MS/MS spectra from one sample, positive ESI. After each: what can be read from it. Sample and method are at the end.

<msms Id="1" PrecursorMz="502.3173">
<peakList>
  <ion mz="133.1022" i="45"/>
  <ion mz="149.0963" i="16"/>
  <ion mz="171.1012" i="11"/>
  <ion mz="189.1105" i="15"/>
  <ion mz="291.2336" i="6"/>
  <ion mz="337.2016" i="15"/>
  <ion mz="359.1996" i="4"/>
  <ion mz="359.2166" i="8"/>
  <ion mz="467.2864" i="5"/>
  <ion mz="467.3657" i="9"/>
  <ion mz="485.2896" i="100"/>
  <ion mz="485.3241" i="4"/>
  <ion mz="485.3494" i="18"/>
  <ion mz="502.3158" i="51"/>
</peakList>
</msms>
Tentatively CCCc1ccc(C2OC(C(O)CO)C3OC(c4ccc(CCC)cc4)OC(CCC)C3O2)cc1 (C29H40O6, [M+NH4]+). RT = 1.9 min.
Structure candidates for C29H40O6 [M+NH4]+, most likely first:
  CCCc1ccc(C2OC(C(O)CO)C3OC(c4ccc(CCC)cc4)OC(CCC)C3O2)cc1 0.58
  something else 0.42
Peaks:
  133.1022 C10H13+
  149.0963 C10H13O+
  171.1012 C9H15O3+
  189.1105 C9H17O4+
  291.2336 C19H31O2+
  337.2016 C19H29O5+
  485.2896 C29H41O6+
  502.3158 C29H44NO6+ precursor

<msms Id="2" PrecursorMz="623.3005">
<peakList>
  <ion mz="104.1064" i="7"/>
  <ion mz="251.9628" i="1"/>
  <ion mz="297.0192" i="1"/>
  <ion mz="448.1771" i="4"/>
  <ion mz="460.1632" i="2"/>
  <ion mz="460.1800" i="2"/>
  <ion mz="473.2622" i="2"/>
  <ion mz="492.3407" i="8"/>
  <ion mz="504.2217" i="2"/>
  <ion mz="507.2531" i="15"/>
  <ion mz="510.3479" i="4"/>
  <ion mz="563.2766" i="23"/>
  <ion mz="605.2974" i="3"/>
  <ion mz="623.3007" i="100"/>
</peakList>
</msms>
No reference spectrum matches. Formula: undetermined. Mass differences fit C2H4O2 to 563.2766. Low-mass fragments fit 104.1064 C5H14NO+. Commonly read as 104.1064 (choline), though other structures fit. RT = 2.0 min

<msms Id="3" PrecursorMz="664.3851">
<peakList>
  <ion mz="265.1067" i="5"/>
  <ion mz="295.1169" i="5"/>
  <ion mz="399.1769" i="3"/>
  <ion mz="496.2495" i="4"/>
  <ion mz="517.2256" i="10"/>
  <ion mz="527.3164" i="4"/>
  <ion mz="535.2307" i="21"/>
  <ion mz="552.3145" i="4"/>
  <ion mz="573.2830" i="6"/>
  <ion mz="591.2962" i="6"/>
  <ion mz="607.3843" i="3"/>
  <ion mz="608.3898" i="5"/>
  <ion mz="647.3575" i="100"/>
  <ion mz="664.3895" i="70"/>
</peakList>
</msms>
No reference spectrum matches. Formula: undetermined. Mass differences fit NH3 to 647.3575. RT = 2.2 min

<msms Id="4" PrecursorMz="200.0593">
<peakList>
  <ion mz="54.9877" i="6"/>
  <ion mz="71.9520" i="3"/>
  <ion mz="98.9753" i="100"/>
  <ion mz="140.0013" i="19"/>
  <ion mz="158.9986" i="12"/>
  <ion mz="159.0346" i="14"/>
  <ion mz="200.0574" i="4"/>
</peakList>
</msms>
Reads as calcium adduct ion (CaC7H14NO3+). RT = 2.3 min

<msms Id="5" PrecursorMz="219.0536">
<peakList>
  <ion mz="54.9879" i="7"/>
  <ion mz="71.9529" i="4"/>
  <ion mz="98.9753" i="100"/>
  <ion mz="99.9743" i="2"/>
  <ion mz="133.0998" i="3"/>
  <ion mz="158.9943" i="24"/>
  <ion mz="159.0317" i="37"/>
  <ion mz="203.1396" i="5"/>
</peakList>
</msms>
Likely metal adduct ion. RT = 2.3 min

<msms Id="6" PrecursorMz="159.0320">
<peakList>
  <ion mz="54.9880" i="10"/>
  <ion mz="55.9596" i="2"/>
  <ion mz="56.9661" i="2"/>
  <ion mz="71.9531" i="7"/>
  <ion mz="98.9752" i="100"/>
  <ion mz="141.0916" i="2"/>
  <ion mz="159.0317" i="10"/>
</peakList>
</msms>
Likely inorganic or metal-containing ion. RT = 2.4 min

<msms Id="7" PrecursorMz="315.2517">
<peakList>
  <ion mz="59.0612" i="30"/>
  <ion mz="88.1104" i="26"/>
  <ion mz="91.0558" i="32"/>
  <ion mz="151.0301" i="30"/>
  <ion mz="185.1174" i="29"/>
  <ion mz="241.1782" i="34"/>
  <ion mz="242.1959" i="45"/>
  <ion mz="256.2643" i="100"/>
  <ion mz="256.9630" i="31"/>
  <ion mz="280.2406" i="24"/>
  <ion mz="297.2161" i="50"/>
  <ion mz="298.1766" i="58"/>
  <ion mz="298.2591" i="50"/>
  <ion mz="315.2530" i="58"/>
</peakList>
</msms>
Best ion formula, uncertain: C18H35O4+. The call may need more than this one scan. RT = 2.5 min

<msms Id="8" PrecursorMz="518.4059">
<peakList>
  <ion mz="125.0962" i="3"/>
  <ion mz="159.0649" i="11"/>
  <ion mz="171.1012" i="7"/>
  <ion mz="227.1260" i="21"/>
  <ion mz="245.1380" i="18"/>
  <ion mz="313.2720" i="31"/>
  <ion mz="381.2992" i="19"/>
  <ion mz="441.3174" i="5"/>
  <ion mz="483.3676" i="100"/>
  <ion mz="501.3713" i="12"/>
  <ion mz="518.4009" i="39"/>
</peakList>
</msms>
Best ion formula, uncertain: C28H56NO7+. RT = 2.5 min.
Peaks:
  159.0649 C7H11O4+
  171.1012 C9H15O3+
  227.1260 C12H19O4+
  245.1380 C12H21O5+
  313.2720 C19H37O3+
  441.3174 C25H45O6+
  483.3676 C28H51O6+
  518.4009 C28H56NO7+ precursor

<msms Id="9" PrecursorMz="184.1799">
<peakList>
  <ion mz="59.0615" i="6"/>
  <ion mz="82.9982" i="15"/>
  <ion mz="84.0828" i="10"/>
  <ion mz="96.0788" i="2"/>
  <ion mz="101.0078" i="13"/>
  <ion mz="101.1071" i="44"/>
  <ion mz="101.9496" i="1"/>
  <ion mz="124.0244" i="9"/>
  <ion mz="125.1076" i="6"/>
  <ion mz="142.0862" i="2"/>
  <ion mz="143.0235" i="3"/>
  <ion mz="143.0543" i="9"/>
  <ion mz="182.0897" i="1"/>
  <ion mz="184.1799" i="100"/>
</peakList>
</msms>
Best ion formula, uncertain: C10H22N3+. The call may need more than this one scan. RT = 2.5 min.
Peaks:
  59.0615 C2H7N2+
  101.1071 C5H13N2+
  125.1076 C7H13N2+
  184.1799 C10H22N3+ precursor

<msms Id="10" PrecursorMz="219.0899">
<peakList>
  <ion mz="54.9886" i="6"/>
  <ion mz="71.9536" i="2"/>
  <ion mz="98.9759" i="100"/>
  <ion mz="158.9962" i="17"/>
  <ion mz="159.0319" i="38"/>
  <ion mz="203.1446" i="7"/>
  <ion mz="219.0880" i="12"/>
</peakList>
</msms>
Likely metal adduct ion. RT = 2.5 min

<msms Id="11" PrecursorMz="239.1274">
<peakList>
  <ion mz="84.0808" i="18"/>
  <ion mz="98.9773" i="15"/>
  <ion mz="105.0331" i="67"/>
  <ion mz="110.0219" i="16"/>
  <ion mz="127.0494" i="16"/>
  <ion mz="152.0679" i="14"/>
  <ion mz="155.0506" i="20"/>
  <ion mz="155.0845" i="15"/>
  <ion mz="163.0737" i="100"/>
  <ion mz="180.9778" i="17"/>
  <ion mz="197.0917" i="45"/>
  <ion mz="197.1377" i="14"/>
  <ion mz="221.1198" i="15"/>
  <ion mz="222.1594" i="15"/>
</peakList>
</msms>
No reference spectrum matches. Formula: undetermined. Low-mass fragments fit 84.0808 C5H10N+. Commonly read as 84.0808 (lysine or pipecolate immonium), though other structures fit. RT = 2.5 min

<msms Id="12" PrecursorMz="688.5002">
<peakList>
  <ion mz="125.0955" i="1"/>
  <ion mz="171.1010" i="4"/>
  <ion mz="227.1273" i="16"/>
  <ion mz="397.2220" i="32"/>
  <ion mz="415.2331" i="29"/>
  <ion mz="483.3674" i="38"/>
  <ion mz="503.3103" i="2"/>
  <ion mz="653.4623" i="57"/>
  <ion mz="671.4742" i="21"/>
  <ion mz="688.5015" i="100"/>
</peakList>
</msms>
Best ion formula, uncertain: C37H70NO10+. RT = 2.6 min.
Peaks:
  171.1010 C9H15O3+
  227.1273 C12H19O4+
  415.2331 C21H35O8+
  483.3674 C28H51O6+
  653.4623 C37H65O9+
  671.4742 C37H67O10+
  688.5015 C37H70NO10+ precursor

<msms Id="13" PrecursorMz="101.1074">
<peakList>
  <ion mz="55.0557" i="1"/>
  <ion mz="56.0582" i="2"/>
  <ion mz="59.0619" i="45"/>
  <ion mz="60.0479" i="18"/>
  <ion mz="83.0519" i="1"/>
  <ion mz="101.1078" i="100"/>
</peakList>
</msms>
C5H13N2+; most likely C5H12N2 as [M+H]+. No structure assigned. RT = 2.6 min

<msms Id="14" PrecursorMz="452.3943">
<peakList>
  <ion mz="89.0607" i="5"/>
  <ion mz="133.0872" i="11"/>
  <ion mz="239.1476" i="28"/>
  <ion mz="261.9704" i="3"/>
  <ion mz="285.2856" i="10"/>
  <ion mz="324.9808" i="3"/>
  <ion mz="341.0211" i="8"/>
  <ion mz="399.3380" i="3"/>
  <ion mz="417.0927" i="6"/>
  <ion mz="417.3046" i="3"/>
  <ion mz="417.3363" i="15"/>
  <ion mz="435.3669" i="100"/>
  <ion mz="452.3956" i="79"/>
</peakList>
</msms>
[M+NH4]+ of C24H50O6; a weak lead is CCCCCCCCCCCCCCOCCOCCOCCOCCOCCO or something close to it. This scan alone may not settle the call. RT = 2.6 min.
Structure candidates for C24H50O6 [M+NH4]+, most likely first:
  CCCCCCCCCCCCCCOCCOCCOCCOCCOCCO 0.59
  something else 0.41
Peaks:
  239.1476 C10H23O6+
  435.3669 C24H51O6+
  452.3956 C24H54NO6+ precursor

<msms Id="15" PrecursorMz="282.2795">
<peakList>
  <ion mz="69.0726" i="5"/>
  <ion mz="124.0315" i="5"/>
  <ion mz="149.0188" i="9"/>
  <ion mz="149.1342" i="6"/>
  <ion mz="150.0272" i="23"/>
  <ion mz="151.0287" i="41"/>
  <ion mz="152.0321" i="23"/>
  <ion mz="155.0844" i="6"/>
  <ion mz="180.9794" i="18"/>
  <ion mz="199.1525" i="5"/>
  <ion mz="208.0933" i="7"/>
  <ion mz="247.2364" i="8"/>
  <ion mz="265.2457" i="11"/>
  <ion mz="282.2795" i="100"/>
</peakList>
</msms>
Best ion formula, uncertain: C18H36NO+. This scan alone may not settle the call. RT = 2.7 min

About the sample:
Study design: Untargeted lipidomics compares hepatic lipid profiles of wild type and knockout mice fed a high fat diet for 10 weeks. Each sample pooled liver tissue from three mice of the same group.
Sample metadata: run type: standard; method: QTOF positive mode; material: lipid standards
Study: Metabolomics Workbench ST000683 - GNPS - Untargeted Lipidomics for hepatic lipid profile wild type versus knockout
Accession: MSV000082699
